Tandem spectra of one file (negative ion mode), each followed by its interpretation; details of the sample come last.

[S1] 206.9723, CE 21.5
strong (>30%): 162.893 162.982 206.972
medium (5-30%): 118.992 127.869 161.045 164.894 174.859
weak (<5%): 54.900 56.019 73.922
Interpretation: Likely inorganic or metal-containing ion. It comes off at 1.5 min.

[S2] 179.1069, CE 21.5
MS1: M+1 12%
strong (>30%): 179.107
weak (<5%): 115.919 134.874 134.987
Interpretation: Likely inorganic or metal-containing ion. A better scan would help confirm this. It comes off at 1.6 min.

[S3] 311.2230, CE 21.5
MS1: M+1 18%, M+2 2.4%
strong (>30%): 311.223 [C18H31O4- (precursor)]
medium (5-30%): 171.102 [C9H15O3- (loss of C9H16O)] 201.113 [C10H17O4- (loss of C8H14)] 293.212 [C18H29O3- (loss of H2O)]
weak (<5%): 139.112 155.106 183.013 183.102 185.118 [C10H17O3- (loss of C8H14O)] 275.202 [C18H27O2- (loss of 2 H2O)]
Interpretation: Likely formula C18H32O4 ([M-H]-, ion C18H31O4-). It comes off at 1.6 min.
Chance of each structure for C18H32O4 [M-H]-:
  CCCCCC1OC1CC1OC1CCCCCCCC(=O)O (18%)
  other (82%)

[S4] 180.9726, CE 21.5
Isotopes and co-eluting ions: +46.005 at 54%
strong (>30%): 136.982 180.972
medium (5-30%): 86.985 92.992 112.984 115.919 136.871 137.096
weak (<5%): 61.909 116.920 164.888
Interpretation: Likely inorganic or metal-containing ion. It comes off at 1.6 min.

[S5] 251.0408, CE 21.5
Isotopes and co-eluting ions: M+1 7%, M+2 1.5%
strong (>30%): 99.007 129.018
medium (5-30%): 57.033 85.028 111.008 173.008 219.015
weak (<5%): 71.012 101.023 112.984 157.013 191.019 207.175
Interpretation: Composition C8H11O9-; not identified further. It comes off at 1.6 min.

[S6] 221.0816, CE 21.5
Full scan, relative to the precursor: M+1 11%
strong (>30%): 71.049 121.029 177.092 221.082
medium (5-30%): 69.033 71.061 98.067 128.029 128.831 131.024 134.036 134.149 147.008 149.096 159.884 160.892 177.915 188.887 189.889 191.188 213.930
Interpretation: [M-H]- of C12H14O4; best candidate, uncertain: Monobutyl phthalate, CCCCOC(=O)c1ccccc1C(=O)O. It comes off at 1.6 min.

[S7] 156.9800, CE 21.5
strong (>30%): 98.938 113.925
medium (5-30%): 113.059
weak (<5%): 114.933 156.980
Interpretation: Likely inorganic or metal-containing ion. It comes off at 1.6 min.

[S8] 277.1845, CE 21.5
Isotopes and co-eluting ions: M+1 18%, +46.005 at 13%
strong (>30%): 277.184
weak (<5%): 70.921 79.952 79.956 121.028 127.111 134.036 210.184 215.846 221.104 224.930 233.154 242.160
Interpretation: Best ion formula, uncertain: C14H29O3S-. It comes off at 1.6 min.

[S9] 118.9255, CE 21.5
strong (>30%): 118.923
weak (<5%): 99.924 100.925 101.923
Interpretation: Likely inorganic or metal-containing ion. It comes off at 1.6 min.

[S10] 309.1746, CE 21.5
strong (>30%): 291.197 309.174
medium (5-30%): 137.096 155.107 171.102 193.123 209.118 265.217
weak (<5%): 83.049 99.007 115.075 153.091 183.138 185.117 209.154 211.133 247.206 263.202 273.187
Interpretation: Best ion formula, uncertain: C14H29O5S-. The call may need more than this one scan. The spectrum may be mixed. It comes off at 1.6 min.

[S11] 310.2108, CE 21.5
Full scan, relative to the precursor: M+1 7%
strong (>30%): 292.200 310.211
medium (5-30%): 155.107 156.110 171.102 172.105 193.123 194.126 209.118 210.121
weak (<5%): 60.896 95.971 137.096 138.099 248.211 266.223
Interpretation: Composition C18H29O4-; not identified further. What was isolated is the M+1 isotope of that ion. It comes off at 1.6 min.

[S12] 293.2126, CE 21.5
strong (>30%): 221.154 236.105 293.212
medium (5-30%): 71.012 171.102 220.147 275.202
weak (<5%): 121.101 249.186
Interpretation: Composition C18H29O3-; not identified further. A better scan would help confirm this. The spectrum may be mixed. It comes off at 1.6 min.

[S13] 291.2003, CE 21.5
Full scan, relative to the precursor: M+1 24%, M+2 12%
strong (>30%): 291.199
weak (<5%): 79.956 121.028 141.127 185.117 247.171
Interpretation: Composition C15H31O3S-; not identified further. A better scan would help confirm this. It comes off at 1.6 min.

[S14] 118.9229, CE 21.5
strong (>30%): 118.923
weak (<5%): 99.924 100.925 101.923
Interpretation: Likely inorganic or metal-containing ion. It comes off at 1.6 min.

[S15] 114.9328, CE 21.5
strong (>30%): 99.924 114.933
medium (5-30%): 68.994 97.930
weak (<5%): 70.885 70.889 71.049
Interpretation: Likely inorganic or metal-containing ion. A better scan would help confirm this. It comes off at 1.6 min.

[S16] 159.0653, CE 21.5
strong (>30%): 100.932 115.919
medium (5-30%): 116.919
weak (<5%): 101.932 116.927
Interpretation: Likely inorganic or metal-containing ion. The spectrum may be mixed. It comes off at 1.6 min.

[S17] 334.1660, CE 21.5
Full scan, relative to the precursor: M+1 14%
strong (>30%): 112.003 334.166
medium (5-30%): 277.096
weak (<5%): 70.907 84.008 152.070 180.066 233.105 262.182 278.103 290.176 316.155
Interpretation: Best ion formula, uncertain: C18H24NO5-. It comes off at 1.6 min.

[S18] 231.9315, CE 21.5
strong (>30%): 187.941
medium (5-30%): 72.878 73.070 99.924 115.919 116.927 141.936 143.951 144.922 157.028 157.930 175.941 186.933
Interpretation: Likely inorganic or metal-containing ion. It comes off at 1.7 min.

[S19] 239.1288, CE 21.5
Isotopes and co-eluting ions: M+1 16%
strong (>30%): 195.138 [C12H19O2- (loss of CO2)]
medium (5-30%): 69.906 69.910 154.062 195.175 223.028 239.129 [C13H19O4- (precursor)]
weak (<5%): 101.059 182.058 182.094 211.170
Interpretation: Likely formula C13H20O4 ([M-H]-, ion C13H19O4-). A better scan would help confirm this. It comes off at 1.7 min.

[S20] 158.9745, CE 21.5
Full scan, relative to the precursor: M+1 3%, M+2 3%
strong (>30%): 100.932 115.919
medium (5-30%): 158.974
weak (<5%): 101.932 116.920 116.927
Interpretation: Likely inorganic or metal-containing ion. It comes off at 1.7 min.

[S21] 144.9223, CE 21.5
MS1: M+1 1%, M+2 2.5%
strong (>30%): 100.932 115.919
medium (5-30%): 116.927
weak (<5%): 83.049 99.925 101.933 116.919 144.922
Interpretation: Likely inorganic or metal-containing ion. It comes off at 1.7 min.

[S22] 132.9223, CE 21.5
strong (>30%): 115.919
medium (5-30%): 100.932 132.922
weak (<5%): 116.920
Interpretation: Likely inorganic or metal-containing ion. A better scan would help confirm this. It comes off at 1.7 min.

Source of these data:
Organism or sample type: Solanum lycopersicum
MS platform: Thermo Q Exactive Plus Orbitrap
Preparation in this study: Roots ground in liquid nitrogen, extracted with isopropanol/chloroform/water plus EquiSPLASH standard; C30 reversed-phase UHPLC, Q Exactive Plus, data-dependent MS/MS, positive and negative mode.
Sample: treatment: hypoxia (48 h waterlogging); material: roots; extract: isopropanol/chloroform/methanol lipid extraction; method: C30 reversed phase, negative mode; strain: Moneymaker
Study: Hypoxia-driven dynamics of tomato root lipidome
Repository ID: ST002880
